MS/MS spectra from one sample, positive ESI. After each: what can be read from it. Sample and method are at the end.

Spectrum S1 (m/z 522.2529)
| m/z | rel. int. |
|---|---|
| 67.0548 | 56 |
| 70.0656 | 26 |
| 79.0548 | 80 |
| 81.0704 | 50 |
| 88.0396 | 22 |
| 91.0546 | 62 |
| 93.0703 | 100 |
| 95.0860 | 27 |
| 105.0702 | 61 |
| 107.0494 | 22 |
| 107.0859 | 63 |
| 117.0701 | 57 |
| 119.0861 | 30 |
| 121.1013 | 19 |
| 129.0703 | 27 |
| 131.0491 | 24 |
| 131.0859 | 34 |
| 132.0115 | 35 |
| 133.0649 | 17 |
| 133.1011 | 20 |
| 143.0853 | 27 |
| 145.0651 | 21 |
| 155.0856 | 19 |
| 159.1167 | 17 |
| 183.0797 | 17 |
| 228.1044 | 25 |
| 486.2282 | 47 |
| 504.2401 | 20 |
Fragments with one fitting formula: 159.1167 C12H15+, 155.0856 C12H11+, 143.0853 C11H11+, 133.1011 C10H13+, 131.0859 C10H11+, 129.0703 C10H9+, 121.1013 C9H13+, 119.0861 C9H11+, 117.0701 C9H9+, 107.0859 C8H11+, 107.0494 C7H7O+, 105.0702 C8H9+, 95.0860 C7H11+, 93.0703 C7H9+, 91.0546 C7H7+, 88.0396 C3H6NO2+, 81.0704 C6H9+, 79.0548 C6H7+, 70.0656 C4H8N+, 67.0548 C5H7+. Often a marker: 91.0546 (benzyl or tropylium), 70.0656 (proline immonium); isomers are possible. RT 3.6 min.

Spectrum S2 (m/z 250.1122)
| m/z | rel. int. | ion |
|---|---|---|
| 69.0705 | 19 | C5H9+ (loss of C6H7N5S) |
| 134.0462 | 5 | C5H4N5+ (loss of C6H12S) |
| 182.0495 | 100 | C6H8N5S+ (loss of C5H8) |
| 194.0495 | 11 | C7H8N5S+ (loss of C4H8) |
| 217.8489 | 6 |  |
| 250.1120 | 25 | C11H16N5S+ precursor |
[M+H]+ of C11H15N5S; best candidate, uncertain: N-(3-methylbut-2-enyl)-2-methylsulfanyl-7H-purin-6-amine, CSc1nc(NCC=C(C)C)c2[nH]cnc2n1. RT 3.7 min.
Ranked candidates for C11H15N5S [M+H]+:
0.62 N-(3-methylbut-2-enyl)-2-methylsulfanyl-7H-purin-6-amine, CSc1nc(NCC=C(C)C)c2[nH]cnc2n1
0.38 other

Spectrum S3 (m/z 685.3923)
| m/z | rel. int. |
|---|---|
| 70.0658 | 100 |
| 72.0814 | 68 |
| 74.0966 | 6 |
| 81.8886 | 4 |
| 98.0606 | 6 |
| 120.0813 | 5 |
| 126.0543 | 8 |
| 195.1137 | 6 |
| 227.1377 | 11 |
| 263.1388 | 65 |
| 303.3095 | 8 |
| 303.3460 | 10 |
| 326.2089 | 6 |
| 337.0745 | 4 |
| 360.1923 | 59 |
Fragments with one fitting formula: 98.0606 C5H8NO+, 74.0966 C4H12N+, 72.0814 C4H10N+, 70.0658 C4H8N+. Often a marker: 70.0658 (proline immonium); isomers are possible. RT 3.8 min.

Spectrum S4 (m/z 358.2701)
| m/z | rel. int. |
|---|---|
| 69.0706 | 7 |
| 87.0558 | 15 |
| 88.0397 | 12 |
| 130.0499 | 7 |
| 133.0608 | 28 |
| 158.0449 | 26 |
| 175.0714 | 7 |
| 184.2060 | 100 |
Formula candidates: C18H36N3O4+ (78% of fragment height). If right, neutral C18H35N3O4, [M+H]+. Under C18H36N3O4+: peaks explained: 184.2060 C12H26N+, 175.0714 C6H11N2O4+, 158.0449 C6H8NO4+, 133.0608 C4H9N2O3+, 130.0499 C5H8NO3+, 88.0397 C3H6NO2+, 87.0558 C3H7N2O+, 69.0706 C5H9+. RT 3.8 min.

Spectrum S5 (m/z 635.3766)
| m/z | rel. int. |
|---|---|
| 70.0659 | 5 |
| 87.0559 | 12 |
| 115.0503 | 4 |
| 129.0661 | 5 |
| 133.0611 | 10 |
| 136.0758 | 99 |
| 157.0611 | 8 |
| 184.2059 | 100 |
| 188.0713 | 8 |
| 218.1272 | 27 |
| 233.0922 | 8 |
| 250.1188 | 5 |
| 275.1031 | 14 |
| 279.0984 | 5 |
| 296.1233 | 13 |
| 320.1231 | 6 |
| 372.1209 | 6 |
Fragments with one fitting formula: 157.0611 C6H9N2O3+, 136.0758 C8H10NO+, 87.0559 C3H7N2O+. Often a marker: 136.0758 (tyrosine immonium); isomers are possible. Formula candidates: C31H51N6O8+ (94% of fragment height). RT 3.8 min.

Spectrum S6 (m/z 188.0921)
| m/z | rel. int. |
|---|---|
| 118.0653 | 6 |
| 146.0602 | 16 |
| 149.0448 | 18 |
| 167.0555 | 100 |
Reads as siloxane background ion. RT 3.8 min.

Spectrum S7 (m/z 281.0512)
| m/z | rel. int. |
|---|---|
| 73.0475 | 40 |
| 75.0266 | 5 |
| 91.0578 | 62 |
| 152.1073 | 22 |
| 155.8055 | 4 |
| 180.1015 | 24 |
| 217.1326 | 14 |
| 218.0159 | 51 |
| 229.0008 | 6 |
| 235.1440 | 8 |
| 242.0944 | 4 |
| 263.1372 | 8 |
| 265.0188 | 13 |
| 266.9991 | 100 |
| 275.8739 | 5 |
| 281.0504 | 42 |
Reads as siloxane background ion. RT 3.9 min.

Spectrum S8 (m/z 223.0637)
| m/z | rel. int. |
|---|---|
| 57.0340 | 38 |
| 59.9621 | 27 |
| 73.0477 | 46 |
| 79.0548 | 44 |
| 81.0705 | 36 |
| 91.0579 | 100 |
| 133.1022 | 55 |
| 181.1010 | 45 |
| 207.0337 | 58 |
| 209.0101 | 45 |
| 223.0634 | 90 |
Reads as siloxane background ion. This scan alone may not settle the call. RT 3.9 min.

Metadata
The study covers: Botrytis cinerea, Bacillus subtilis
MS platform: Q Exactive HF
Run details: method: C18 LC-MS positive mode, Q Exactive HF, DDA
Study: Botrytis-Bacillus - Interaction
